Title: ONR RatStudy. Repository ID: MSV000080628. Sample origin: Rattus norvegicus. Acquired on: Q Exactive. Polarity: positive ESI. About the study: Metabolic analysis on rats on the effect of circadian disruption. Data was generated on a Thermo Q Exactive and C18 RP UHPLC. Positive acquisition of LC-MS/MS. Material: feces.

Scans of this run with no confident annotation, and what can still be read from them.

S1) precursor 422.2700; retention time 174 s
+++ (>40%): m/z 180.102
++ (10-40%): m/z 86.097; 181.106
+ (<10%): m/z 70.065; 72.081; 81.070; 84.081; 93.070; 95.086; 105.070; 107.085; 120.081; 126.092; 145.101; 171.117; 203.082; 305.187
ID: Low-mass fragments fit 126.092 C7H12NO+, 120.081 C8H10N+, 107.085 C8H11+, 86.097 C5H12N+, 70.065 C4H8N+. Candidate ion formulas, none certain: C27H36NO3+, score 0.48. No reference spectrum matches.

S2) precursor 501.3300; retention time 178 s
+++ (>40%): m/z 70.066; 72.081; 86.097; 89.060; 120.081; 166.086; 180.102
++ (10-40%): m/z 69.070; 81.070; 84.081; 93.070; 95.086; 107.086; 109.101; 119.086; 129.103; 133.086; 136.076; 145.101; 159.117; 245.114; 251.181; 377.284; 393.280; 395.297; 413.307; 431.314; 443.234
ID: Low-mass fragments fit 159.117 C12H15+, 145.101 C11H13+, 129.103 C6H13N2O+, 120.081 C8H10N+, 119.086 C9H11+, 109.101 C8H13+, 107.086 C8H11+, 95.086 C7H11+, 93.070 C7H9+, 89.060 C4H9O2+, 86.097 C5H12N+, 84.081 C5H10N+, 81.070 C6H9+, 72.081 C4H10N+, 70.066 C4H8N+, 69.070 C5H9+. Formula: undetermined. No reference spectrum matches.

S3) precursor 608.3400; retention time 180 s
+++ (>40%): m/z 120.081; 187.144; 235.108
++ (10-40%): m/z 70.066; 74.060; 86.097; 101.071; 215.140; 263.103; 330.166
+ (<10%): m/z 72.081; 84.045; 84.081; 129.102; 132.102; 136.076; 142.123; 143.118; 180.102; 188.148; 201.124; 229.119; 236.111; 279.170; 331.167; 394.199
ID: Low-mass fragments fit 136.076 C8H10NO+, 120.081 C8H10N+, 101.071 C4H9N2O+, 86.097 C5H12N+, 84.045 C4H6NO+, 74.060 C3H8NO+, 72.081 C4H10N+, 70.066 C4H8N+. Formula: undetermined. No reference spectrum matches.

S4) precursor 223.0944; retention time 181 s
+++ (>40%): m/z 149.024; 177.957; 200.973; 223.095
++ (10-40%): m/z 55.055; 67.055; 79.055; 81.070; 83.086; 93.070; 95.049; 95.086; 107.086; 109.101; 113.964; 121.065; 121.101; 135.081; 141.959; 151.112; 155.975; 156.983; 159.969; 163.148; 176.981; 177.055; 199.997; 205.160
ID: The ion is C10H16NaO4+. This ion alone may not settle the call.

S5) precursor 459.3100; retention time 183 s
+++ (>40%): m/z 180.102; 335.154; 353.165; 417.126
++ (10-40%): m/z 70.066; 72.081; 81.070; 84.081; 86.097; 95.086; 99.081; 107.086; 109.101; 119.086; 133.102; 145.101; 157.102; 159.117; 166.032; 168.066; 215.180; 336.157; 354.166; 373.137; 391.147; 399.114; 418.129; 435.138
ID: Low-mass fragments fit 168.066 C8H10NO3+, 159.117 C12H15+, 157.102 C12H13+, 145.101 C11H13+, 133.102 C10H13+, 119.086 C9H11+, 109.101 C8H13+, 107.086 C8H11+, 99.081 C6H11O+, 95.086 C7H11+, 86.097 C5H12N+, 84.081 C5H10N+, 81.070 C6H9+, 72.081 C4H10N+, 70.066 C4H8N+. Formula: undetermined. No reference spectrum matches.

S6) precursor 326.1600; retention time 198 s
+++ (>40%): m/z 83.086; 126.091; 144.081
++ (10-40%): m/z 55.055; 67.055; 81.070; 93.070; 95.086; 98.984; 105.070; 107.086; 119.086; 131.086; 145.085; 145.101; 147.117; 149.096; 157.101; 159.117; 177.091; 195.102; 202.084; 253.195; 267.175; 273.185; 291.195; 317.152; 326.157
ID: Tentative composition C16H24NO6+.
Peak formulas, by exact mass: 55.055 C4H7+; 67.055 C5H7+; 81.070 C6H9+; 83.086 C6H11+; 93.070 C7H9+; 95.086 C7H11+; 105.070 C8H9+; 107.086 C8H11+; 119.086 C9H11+; 126.091 C7H12NO+; 131.086 C10H11+; 144.081 C10H10N+; 145.101 C11H13+; 147.117 C11H15+; 149.096 C10H13O+; 157.101 C12H13+; 159.117 C12H15+; 177.091 C11H13O2+; 195.102 C11H15O3+; 326.157 C16H24NO6+ (precursor)

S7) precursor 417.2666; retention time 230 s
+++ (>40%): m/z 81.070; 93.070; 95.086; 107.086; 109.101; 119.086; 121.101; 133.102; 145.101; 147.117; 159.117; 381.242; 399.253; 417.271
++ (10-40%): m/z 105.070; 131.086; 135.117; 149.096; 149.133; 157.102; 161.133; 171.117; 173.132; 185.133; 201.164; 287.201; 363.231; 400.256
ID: Low-mass fragments fit 173.132 C13H17+, 171.117 C13H15+, 161.133 C12H17+, 159.117 C12H15+, 157.102 C12H13+, 149.133 C11H17+, 149.096 C10H13O+, 147.117 C11H15+, 145.101 C11H13+, 135.117 C10H15+, 133.102 C10H13+, 131.086 C10H11+, 121.101 C9H13+, 119.086 C9H11+, 109.101 C8H13+, 107.086 C8H11+, 105.070 C8H9+, 95.086 C7H11+, 93.070 C7H9+, 81.070 C6H9+. Formula: undetermined. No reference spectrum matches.

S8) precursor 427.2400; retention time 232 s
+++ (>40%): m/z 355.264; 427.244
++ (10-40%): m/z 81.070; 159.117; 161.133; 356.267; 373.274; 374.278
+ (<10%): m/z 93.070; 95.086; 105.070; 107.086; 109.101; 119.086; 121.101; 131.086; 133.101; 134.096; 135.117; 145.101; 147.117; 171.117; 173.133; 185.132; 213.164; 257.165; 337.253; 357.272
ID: Low-mass fragments fit 173.133 C13H17+, 171.117 C13H15+, 161.133 C12H17+, 159.117 C12H15+, 147.117 C11H15+, 145.101 C11H13+, 135.117 C10H15+, 134.096 C9H12N+, 133.101 C10H13+, 131.086 C10H11+, 121.101 C9H13+, 119.086 C9H11+, 109.101 C8H13+, 107.086 C8H11+, 105.070 C8H9+, 95.086 C7H11+, 93.070 C7H9+, 81.070 C6H9+. Formula: undetermined. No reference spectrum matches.

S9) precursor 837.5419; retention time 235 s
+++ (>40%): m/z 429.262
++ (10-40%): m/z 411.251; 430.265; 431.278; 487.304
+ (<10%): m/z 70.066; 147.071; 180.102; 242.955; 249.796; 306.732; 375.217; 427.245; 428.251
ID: Tentative composition C48H76NaO10+. The selected precursor is its M+2 isotope peak.

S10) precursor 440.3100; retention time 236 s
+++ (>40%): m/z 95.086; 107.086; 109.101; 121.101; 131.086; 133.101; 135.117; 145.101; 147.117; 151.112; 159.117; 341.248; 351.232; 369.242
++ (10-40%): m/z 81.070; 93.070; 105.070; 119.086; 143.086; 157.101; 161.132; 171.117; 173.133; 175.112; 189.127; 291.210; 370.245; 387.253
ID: Low-mass fragments fit 173.133 C13H17+, 171.117 C13H15+, 161.132 C12H17+, 159.117 C12H15+, 157.101 C12H13+, 147.117 C11H15+, 145.101 C11H13+, 143.086 C11H11+, 135.117 C10H15+, 133.101 C10H13+, 131.086 C10H11+, 121.101 C9H13+, 119.086 C9H11+, 109.101 C8H13+, 107.086 C8H11+, 105.070 C8H9+, 95.086 C7H11+, 93.070 C7H9+, 81.070 C6H9+. Formula: undetermined. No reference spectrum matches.

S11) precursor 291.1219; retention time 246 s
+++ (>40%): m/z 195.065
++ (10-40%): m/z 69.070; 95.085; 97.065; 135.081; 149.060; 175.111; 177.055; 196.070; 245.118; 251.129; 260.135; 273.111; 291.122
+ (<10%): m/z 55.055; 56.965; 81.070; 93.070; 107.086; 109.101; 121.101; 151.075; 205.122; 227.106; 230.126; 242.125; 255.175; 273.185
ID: C16H19O5+; most likely C16H18O5 as [M+H]+. No structure assigned.
Peak formulas, by exact mass: 55.055 C4H7+; 69.070 C5H9+; 81.070 C6H9+; 93.070 C7H9+; 95.085 C7H11+; 97.065 C6H9O+; 107.086 C8H11+; 109.101 C8H13+; 121.101 C9H13+; 135.081 C9H11O+; 149.060 C9H9O2+; 151.075 C9H11O2+; 175.111 C12H15O+; 177.055 C10H9O3+; 195.065 C10H11O4+ (C6H8O lost); 205.122 C13H17O2+ (C3H2O3 lost); 227.106 C15H15O2+ (CH2O2 + H2O lost); 245.118 C15H17O3+ (CH2O2 lost); 273.111 C16H17O4+ (H2O lost); 291.122 C16H19O5+ (precursor)

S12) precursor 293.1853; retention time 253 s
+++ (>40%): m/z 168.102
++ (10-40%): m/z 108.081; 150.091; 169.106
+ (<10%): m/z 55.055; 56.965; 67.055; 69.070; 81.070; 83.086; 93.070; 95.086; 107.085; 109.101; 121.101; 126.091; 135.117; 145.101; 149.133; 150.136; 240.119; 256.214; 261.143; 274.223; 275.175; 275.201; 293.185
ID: The ion is C16H25N2O3+. A better scan would help confirm this.
Peak formulas, by exact mass: 81.070 C6H9+; 83.086 C6H11+; 108.081 C7H10N+; 126.091 C7H12NO+; 150.091 C9H12NO+; 168.102 C9H14NO2+; 275.175 C16H23N2O2+ (H2O lost); 293.185 C16H25N2O3+ (precursor)

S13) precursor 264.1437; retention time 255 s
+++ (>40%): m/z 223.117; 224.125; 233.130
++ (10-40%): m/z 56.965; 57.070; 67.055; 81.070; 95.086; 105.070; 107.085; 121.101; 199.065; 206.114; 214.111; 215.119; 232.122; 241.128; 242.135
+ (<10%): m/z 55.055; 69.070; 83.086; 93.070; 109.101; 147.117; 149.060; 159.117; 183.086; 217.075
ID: Tentative composition C11H22NO6+. This spectrum alone may not be enough to confirm it.

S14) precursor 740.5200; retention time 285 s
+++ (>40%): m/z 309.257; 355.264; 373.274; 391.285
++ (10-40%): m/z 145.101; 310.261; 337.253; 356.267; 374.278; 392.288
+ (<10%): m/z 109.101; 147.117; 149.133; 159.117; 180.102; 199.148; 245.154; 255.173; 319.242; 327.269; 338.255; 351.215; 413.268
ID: Low-mass fragments fit 149.133 C11H17+, 145.101 C11H13+. Formula: undetermined. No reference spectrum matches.

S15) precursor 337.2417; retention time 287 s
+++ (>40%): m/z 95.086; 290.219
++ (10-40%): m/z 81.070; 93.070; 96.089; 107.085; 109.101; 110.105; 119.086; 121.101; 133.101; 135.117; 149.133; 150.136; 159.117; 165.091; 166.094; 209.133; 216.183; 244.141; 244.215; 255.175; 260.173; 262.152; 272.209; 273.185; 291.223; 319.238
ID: Low-mass fragments fit 159.117 C12H15+, 149.133 C11H17+, 135.117 C10H15+, 133.101 C10H13+, 121.101 C9H13+, 119.086 C9H11+, 109.101 C8H13+, 107.085 C8H11+, 95.086 C7H11+, 93.070 C7H9+, 81.070 C6H9+. Formula: undetermined. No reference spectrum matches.
